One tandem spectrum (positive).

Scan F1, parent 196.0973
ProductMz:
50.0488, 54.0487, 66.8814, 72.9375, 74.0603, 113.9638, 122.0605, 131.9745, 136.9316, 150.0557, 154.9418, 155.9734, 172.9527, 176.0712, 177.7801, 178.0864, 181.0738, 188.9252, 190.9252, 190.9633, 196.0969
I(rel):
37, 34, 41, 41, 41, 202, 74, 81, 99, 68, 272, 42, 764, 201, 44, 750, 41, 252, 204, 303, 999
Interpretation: Composition C10H14NO3+; not identified further. A better scan would help confirm this. RT 22 s.

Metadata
Sample origin: Mus musculus
Acquired on: Q Exactive
Preparation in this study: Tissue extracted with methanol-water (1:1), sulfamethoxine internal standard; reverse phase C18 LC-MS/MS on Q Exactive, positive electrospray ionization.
Run details: sex: female; method: C18 reverse phase, positive ESI, Q Exactive; material: adrenal gland; extract: methanol-water (1:1)
Project: ABX 3D Mouse Plates 17-21
MassIVE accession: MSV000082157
